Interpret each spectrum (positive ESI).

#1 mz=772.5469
184.0728/18.9% [C5H15NO4P+] 303.3065/12.8% [C22H39+] 321.3158/20.7% [C22H41O+] 338.3427/82.1% [C22H44NO+] 616.1760/6.3% 675.6741/10.6%
772.5493/100.0% [precursor]
Best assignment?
Tentatively the lipid PC 34:3;O (C42H78NO9P, [M+H]+). Another ion of the same compound would help confirm this. Elutes at 4.5 min.

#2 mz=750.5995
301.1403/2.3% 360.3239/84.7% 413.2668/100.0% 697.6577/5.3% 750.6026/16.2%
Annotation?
Ranked ion formulas (unconfirmed): C41H85NO8P+ 0.38. Elutes at 4.6 min.

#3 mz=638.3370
271.2074/12.9% [C19H27O+] 279.1162/13.6% 335.1787/19.9% 453.1235/19.9% [C21H27O7P2+ loss of C12H27N] 509.1849/54.0% [C25H35O7P2+ loss of C8H19N] 565.2472/58.1% [C29H43O7P2+ loss of C4H11N]
621.3087/100.0% [C33H51O7P2+ loss of NH3] 622.3611/10.4% 622.9350/10.0% 638.3355/13.2% [precursor]
Best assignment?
Ion formula probably C33H54NO7P2+. Elutes at 4.7 min.
Structure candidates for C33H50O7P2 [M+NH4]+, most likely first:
  CC(C)(C)c1ccc(OP2OCC3(CO2)COP(=O)(Oc2ccc(C(C)(C)C)cc2C(C)(C)C)OC3)c(C(C)(C)C)c1 (0.39)
  not listed (0.61)

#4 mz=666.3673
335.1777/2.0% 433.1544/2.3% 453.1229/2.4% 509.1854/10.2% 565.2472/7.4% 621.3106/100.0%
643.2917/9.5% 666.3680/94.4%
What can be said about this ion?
Neutral losses: C2H7N to 621.3106. Ranked ion formulas (unconfirmed): C31H56NO14+ 0.22. Elutes at 4.7 min.

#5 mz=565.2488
215.1432/3.6% [C15H19O+] 223.0512/21.2% 241.0618/3.2% [C11H14O4P+] 271.2059/4.6% [C19H27O+] 279.1142/11.5% 335.1750/6.9%
397.0606/4.2% [C17H19O7P2+ loss of C12H24] 453.1227/18.5% [C21H27O7P2+ loss of C8H16] 509.1855/66.6% [C25H35O7P2+ loss of C4H8] 565.2469/100.0% [precursor]
Annotation?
Ion formula probably C29H43O7P2+. Elutes at 4.7 min.

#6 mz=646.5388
253.1951/11.1% [C19H25+] 271.2054/7.6% [C19H27O+] 307.2419/6.6% [C23H31+] 325.2530/5.5% [C23H33O+] 335.2373/12.9% [C24H31O+] 353.2477/82.3% [C24H33O2+]
371.2585/96.2% 389.2691/100.0% [C24H37O4+] 629.5150/8.9% [C40H69O5+ loss of NH3] 646.5406/33.0% [precursor]
What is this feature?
Ion formula probably C40H72NO5+. Elutes at 4.9 min.

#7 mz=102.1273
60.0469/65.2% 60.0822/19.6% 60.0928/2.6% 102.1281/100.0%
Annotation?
Ion formula probably C6H16N+. Elutes at 5.0 min.

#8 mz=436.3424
149.0235/100.0% [C8H5O3+] 167.0345/28.6% [C8H7O4+] 261.1491/9.7% 279.1870/11.0% 391.2837/72.7% [C24H39O4+ loss of C2H7N] 391.3213/10.9% [C25H43O3+ loss of CH3NO]
405.3371/9.9% 413.2683/78.9% 423.3487/42.2% 436.3435/88.0% [precursor]
What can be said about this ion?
Likely formula C26H42O4 ([M+NH4]+, ion C26H46NO4+). Likely class: Benzene and substituted derivatives. A better scan would help confirm this. Elutes at 5.0 min.

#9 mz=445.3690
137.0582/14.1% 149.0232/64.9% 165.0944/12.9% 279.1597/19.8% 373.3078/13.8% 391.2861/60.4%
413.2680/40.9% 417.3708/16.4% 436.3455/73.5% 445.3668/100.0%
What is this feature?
Ion formula C29H49O3+; adduct and structure open. A better scan would help confirm this. Some main peaks are unassigned, so the spectrum may be mixed. Elutes at 5.0 min.

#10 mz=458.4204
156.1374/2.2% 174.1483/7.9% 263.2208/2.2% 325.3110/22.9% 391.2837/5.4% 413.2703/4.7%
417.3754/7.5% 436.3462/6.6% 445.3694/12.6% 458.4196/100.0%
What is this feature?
Ion formula probably C27H56NO4+. Elutes at 5.0 min.

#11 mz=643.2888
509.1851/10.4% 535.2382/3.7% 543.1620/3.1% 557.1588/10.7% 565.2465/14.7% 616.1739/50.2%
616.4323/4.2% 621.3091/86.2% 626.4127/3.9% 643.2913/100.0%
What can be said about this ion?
Ion formula probably C33H50NaO7P2+. Some main peaks are unassigned, so the spectrum may be mixed. Elutes at 5.0 min.

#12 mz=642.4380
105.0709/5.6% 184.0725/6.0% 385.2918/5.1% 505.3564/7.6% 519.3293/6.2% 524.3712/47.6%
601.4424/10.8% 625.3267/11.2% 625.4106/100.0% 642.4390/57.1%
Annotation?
Neutral losses: NH3 to 625.4106. Small ions: 105.0709 C8H9+. Elutes at 5.0 min.

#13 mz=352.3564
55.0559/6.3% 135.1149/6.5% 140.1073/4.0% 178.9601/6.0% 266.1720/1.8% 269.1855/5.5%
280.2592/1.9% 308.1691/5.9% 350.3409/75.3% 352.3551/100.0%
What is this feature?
Ion formula probably C23H46NO+. A better scan would help confirm this. Elutes at 5.1 min.

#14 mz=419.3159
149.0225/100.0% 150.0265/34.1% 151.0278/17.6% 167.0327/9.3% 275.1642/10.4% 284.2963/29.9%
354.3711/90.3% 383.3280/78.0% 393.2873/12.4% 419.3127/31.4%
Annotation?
Likely formula C26H42O4 ([M+H]+, ion C26H43O4+). Some main peaks are unassigned, so the spectrum may be mixed. Elutes at 5.1 min.

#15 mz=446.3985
139.0742/6.5% [C8H11O2+] 149.0238/10.9% 164.1088/3.8% 188.1056/3.6% 308.3063/3.8% 354.3728/16.5% [C23H48NO+ loss of C6H4O]
383.3302/5.9% [C27H43O+ loss of C2H9NO] 418.3836/5.4% 419.3158/4.1% 428.3873/100.0% [C29H50NO+ loss of H2O]
What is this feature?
Likely formula C29H51NO2 ([M+H]+, ion C29H52NO2+). Elutes at 5.1 min.

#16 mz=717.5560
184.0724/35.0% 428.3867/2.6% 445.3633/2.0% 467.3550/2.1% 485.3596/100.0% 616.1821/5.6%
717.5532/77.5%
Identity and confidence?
Ion formula probably C39H78N2O7P+. Elutes at 5.1 min.

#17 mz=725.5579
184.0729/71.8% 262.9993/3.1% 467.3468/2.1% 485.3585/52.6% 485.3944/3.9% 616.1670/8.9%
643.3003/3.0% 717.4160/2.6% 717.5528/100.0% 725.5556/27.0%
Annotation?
Ion formula probably C41H78N2O6P+. A better scan would help confirm this. Elutes at 5.1 min.

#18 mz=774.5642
184.0730/30.6% [C5H15NO4P+] 335.1202/2.1% 485.3604/16.1% [C24H54O7P+] 616.1735/2.9% 717.5499/21.1% 717.5865/2.6%
725.5558/15.8% 756.5443/1.8% 757.5768/1.8% 774.5619/100.0% [precursor]
Which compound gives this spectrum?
Likely the lipid PC 34:2;O (C42H80NO9P, [M+H]+). Elutes at 5.1 min.

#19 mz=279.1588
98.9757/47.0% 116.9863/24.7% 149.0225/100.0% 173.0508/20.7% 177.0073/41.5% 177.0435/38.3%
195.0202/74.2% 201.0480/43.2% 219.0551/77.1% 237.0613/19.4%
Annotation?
Likely formula C16H22O4 ([M+H]+, ion C16H23O4+). Some main peaks are unassigned, so the spectrum may be mixed. Elutes at 5.1 min.

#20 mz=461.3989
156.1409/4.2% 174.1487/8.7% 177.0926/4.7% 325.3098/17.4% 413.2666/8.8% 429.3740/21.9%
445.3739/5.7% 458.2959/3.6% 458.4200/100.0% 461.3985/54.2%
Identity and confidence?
Ion formula probably C30H53O3+. A better scan would help confirm this. Some main peaks are unassigned, so the spectrum may be mixed. Elutes at 5.2 min.

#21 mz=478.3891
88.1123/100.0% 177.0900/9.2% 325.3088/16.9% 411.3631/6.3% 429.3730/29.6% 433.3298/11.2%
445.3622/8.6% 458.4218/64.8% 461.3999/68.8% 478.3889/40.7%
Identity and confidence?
Ion formula probably C29H52NO4+. Elutes at 5.2 min.

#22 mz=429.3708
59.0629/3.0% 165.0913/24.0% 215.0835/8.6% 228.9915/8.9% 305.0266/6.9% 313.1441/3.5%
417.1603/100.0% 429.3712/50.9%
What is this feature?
Ion formula C29H49O2+; adduct and structure open. A better scan would help confirm this. Elutes at 5.2 min.

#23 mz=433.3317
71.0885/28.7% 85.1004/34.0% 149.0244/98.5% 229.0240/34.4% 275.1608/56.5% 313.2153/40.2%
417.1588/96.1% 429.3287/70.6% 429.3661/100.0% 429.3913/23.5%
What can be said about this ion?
Ion formula probably C27H45O4+. Some main peaks are unassigned, so the spectrum may be mixed. Elutes at 5.2 min.

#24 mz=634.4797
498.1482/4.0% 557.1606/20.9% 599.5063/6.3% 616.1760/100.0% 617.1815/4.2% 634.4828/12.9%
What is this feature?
Ion formula probably C34H69NO7P+. Some main peaks are unassigned, so the spectrum may be mixed. Elutes at 5.2 min.

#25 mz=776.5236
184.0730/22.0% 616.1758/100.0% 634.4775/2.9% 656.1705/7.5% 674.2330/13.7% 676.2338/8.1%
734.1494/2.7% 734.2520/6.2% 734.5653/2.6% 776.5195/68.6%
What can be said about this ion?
Ion formula probably C44H75NO8P+. Elutes at 5.2 min.

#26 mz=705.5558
124.9999/2.6% 184.0735/100.0% [C5H15NO4P+] 701.5596/80.3% 705.5545/37.6% [precursor]
What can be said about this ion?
Likely formula C38H77N2O7P ([M+H]+, ion C38H78N2O7P+). Elutes at 5.3 min.

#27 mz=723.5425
184.0729/1.2% 540.4749/14.6% 664.4680/21.1% [C36H68NNaO6P+ loss of C3H9N] 701.5592/3.1% 705.5535/3.4% 723.5413/100.0% [precursor]
Annotation?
Likely formula C39H77N2O6P ([M+Na]+, ion C39H77N2NaO6P+). Likely class: Sphingolipids. Elutes at 5.3 min.

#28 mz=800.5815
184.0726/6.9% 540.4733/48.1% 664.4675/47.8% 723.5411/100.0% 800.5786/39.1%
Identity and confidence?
Ion formula probably C44H83NO9P+. A better scan would help confirm this. Elutes at 5.3 min.

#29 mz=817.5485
217.1583/17.0% [C15H21O+] 219.1744/100.0% [C15H23O+] 346.1762/21.2% [C18H24N3O4+] 564.3436/73.0% [C33H46N3O5+] 632.3327/27.9% [C36H46N3O7+ loss of C12H27N] 688.3947/28.8% [C40H54N3O7+ loss of C8H19N]
744.4589/11.9% [C44H62N3O7+ loss of C4H11N] 782.5104/29.8% [C48H68N3O6+ loss of H2O + NH3] 800.5760/13.4% 817.5479/92.7% [precursor]
Best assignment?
Likely formula C48H69N3O7 ([M+NH4]+, ion C48H73N4O7+). Likely class: Benzene and substituted derivatives. Elutes at 5.3 min.
Structure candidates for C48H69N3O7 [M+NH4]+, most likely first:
  CC(C)(C)c1cc(Cn2c(=O)n(Cc3cc(C(C)(C)C)c(O)c(C(C)(C)C)c3)c(=O)n(C(O)c3cc(C(C)(C)C)c(O)c(C(C)(C)C)c3)c2=O)cc(C(C)(C)C)c1O (in silico) (0.12)
  CC(C)(C)c1cc(Cn2c(=O)n(Cc3cc(C(C)(C)C)c(O)c(C(C)(C)C)c3)c(=O)n(Cc3cc(C(C)(C)C)c(O)c(C(C)(C)CO)c3)c2=O)cc(C(C)(C)C)c1O (in silico) (0.04)
  not listed (0.84)

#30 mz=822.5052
217.1585/2.2% [C15H21O+] 219.1737/12.2% 346.1748/3.7% 564.3420/11.2% 586.3284/2.3% 632.3343/4.3%
688.3947/2.9% 782.5090/4.3% 817.5480/9.3% 822.5035/100.0% [precursor]
Identity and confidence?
Ion formula probably C48H69N3NaO7+. Elutes at 5.3 min.
Structure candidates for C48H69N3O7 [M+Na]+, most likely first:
  CC(C)(C)c1cc(Cn2c(=O)n(Cc3cc(C(C)(C)C)c(O)c(C(C)(C)C)c3)c(=O)n(C(O)c3cc(C(C)(C)C)c(O)c(C(C)(C)C)c3)c2=O)cc(C(C)(C)C)c1O (in silico) (0.05)
  CC(C)(C)c1cc(Cn2c(=O)n(Cc3cc(C(C)(C)C)c(O)c(C(C)(C)C)c3)c(=O)n(Cc3cc(C(C)(C)C)c(O)c(C(C)(C)CO)c3)c2=O)cc(C(C)(C)C)c1O (in silico) (0.05)
  CC(C)(C)c1cc(Cn2c(=O)n(Cc3cc(C(C)(C)C)c(O)c(C(C)(C)C)c3)c(=O)n(Cc3cc(C(C)(C)C)c(O)c(C(C)(C)C)c3O)c2=O)cc(C(C)(C)C)c1O (in silico) (0.03)
  not listed (0.87)

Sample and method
Organism: Mus musculus
Study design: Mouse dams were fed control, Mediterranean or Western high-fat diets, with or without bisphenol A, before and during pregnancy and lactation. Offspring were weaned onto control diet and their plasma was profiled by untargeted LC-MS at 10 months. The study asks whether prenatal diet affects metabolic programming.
Time: 10 months
Treatment: maternal control diet, no BPA
Material: plasma
Dataset: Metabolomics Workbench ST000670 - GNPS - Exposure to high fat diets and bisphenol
